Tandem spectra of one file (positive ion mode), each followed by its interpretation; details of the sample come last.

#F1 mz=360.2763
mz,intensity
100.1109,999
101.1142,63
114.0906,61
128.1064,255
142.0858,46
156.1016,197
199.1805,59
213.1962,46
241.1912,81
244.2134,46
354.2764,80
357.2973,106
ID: Low-mass fragments fit 100.1109 C6H14N+. Candidate ion formulas, none certain: C19H38NO5+ (61% of fragment height). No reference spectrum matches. Observed at 5.8 min.

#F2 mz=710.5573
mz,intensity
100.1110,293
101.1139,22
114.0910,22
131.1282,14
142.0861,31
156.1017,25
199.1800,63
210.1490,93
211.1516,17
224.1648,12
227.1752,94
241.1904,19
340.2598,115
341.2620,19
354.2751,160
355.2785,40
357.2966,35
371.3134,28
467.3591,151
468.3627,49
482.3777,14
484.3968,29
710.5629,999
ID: Best ion formula, uncertain: C36H72N9O5+. Observed at 5.6 min.
Annotated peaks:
- 710.5629 C36H72N9O5+ (precursor)
- 241.1904 C13H25N2O2+
- 227.1752 C12H23N2O2+
- 224.1648 C13H22NO2+
- 210.1490 C12H20NO2+
- 199.1800 C11H23N2O+
- 156.1017 C8H14NO2+
- 142.0861 C7H12NO2+
- 131.1282 C5H15N4+
- 114.0910 C6H12NO+
- 100.1110 C6H14N+

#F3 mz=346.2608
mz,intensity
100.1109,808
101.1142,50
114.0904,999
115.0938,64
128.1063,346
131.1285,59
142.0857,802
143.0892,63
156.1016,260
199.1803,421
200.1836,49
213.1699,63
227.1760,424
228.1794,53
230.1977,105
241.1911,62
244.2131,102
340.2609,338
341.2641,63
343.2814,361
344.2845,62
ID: Low-mass fragments fit 131.1285 C5H15N4+, 100.1109 C6H14N+. Formula: undetermined. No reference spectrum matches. Observed at 5.3 min.

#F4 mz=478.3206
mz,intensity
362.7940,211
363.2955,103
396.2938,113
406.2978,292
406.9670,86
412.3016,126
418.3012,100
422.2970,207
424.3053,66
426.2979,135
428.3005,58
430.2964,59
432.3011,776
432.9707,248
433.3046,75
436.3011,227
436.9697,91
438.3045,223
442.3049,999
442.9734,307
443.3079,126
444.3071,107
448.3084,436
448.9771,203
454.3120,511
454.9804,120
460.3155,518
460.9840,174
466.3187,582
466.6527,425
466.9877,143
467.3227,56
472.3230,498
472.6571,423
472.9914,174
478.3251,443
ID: Precursor loses CH2O to 448.3084, C2H4O2 to 418.3012. Formula: undetermined. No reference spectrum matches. Observed at 5.9 min.

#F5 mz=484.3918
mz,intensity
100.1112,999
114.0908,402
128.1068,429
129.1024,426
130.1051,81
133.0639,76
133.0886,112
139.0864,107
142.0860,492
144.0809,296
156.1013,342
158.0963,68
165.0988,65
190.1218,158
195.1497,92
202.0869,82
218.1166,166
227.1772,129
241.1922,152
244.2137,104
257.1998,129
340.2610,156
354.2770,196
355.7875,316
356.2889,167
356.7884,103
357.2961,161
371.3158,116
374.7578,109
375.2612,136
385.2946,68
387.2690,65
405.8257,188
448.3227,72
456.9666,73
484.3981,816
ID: Low-mass fragments fit 100.1112 C6H14N+. Candidate ion formulas, none certain: C28H54NO5+ (80% of fragment height). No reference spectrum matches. Observed at 5.6 min.

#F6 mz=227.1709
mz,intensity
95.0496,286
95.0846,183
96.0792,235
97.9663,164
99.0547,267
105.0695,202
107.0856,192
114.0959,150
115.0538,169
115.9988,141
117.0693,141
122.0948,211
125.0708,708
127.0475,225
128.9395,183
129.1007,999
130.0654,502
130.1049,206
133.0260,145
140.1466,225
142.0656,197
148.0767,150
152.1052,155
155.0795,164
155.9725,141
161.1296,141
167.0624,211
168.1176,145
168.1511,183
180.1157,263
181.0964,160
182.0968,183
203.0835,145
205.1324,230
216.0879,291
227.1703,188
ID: Formula: undetermined. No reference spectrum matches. Observed at 5.5 min.

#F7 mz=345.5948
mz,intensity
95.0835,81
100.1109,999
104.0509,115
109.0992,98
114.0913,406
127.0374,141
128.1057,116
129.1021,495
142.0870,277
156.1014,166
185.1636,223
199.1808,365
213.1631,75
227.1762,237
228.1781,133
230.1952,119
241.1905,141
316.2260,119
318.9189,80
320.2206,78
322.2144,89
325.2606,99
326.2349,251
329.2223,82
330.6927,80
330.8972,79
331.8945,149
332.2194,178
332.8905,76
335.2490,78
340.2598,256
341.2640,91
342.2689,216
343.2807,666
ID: Low-mass fragments fit 142.0870 C7H12NO2+, 100.1109 C6H14N+. Formula: undetermined. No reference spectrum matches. Observed at 6.0 min.

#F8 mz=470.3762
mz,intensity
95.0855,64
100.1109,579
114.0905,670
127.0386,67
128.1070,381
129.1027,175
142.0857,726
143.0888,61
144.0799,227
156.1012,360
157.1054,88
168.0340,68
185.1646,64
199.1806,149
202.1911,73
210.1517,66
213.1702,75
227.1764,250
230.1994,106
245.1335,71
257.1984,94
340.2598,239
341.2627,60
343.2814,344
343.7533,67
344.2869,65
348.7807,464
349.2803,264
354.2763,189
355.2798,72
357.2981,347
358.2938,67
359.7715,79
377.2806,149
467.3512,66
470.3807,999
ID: Low-mass fragments fit 100.1109 C6H14N+, 95.0855 C7H11+. Formula: undetermined. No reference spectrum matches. Observed at 5.3 min.

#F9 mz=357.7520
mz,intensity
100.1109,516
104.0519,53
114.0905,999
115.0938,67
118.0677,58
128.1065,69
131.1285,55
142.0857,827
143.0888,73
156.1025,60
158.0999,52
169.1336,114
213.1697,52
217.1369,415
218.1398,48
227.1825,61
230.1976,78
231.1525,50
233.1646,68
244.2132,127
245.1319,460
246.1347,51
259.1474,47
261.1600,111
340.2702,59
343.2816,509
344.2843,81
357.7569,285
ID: Low-mass fragments fit 131.1285 C5H15N4+, 100.1109 C6H14N+. Formula: undetermined. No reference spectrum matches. Observed at 5.3 min.

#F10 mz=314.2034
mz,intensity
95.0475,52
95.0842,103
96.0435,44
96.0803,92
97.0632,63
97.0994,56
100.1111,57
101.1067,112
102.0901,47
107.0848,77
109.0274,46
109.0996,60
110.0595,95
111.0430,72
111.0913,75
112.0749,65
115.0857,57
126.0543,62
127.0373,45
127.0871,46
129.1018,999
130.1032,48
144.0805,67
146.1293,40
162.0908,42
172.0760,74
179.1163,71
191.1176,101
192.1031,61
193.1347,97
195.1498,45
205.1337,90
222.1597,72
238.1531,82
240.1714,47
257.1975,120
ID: Low-mass fragments fit 115.0857 C5H11N2O+, 101.1067 C5H13N2+, 100.1111 C6H14N+, 97.0994 C7H13+. Formula: undetermined. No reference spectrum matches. Observed at 5.8 min.

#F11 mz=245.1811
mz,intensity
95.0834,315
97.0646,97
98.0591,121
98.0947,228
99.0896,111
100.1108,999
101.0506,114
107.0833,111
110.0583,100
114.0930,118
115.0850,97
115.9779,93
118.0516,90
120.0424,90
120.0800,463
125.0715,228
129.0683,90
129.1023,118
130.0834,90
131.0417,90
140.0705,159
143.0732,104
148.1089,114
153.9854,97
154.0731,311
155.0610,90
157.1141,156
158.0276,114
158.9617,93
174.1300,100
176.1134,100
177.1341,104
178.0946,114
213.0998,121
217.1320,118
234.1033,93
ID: Low-mass fragments fit 99.0896 C5H11N2+. Formula: undetermined. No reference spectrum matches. Observed at 5.8 min.

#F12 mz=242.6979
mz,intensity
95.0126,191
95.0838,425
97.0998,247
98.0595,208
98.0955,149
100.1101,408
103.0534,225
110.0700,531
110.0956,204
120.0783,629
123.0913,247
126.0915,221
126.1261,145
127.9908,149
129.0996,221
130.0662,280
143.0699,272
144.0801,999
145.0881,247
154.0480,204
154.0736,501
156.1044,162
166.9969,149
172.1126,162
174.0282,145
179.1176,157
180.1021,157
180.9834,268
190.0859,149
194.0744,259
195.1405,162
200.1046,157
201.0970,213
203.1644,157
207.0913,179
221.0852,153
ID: Formula: undetermined. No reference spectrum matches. Observed at 5.6 min.

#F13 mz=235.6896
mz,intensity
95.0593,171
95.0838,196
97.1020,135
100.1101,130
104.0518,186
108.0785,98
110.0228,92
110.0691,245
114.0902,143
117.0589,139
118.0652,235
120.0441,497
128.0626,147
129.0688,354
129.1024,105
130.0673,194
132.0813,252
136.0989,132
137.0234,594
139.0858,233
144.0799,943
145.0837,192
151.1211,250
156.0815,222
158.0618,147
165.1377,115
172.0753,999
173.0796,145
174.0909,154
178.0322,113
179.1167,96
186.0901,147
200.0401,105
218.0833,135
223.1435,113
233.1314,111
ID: Formula: undetermined. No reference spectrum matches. Observed at 5.4 min.

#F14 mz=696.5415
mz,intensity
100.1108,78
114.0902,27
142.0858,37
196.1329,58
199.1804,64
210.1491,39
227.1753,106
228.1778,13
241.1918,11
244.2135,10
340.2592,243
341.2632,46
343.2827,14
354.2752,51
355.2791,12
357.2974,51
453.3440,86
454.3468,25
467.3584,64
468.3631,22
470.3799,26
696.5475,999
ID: Best ion formula, uncertain: C35H70N9O5+. Observed at 5.4 min.
Annotated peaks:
- 696.5475 C35H70N9O5+ (precursor)
- 244.2135 C11H26N5O+
- 227.1753 C12H23N2O2+
- 210.1491 C12H20NO2+
- 199.1804 C11H23N2O+
- 196.1329 C11H18NO2+
- 142.0858 C7H12NO2+
- 114.0902 C6H12NO+
- 100.1108 C6H14N+

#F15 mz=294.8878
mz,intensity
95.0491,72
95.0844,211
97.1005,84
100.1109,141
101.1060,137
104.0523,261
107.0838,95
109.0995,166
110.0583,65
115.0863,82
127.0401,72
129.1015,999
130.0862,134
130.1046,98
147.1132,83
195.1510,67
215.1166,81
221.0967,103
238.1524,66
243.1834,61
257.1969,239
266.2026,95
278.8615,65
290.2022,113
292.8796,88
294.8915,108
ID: Formula: undetermined. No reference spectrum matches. Observed at 6.0 min.

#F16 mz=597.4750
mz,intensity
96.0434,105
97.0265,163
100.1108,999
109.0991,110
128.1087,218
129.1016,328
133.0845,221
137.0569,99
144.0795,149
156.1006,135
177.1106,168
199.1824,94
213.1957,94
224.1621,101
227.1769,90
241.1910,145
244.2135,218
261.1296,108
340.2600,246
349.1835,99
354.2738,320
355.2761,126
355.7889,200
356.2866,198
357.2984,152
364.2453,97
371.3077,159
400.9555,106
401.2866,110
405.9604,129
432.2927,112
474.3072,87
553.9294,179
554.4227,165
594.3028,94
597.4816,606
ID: Low-mass fragments fit 100.1108 C6H14N+. Formula: undetermined. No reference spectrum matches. Observed at 5.6 min.

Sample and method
Sample origin: Photorhabdus or Xenorhabdus
Mass spectrometer: impact
Preparation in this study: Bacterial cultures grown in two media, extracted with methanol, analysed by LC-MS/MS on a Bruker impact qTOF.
Material: bacterial culture extract
Method: Bruker impact qTOF LC-MS/MS
Extract: methanol
Dataset: PhotoXeno Thai screen
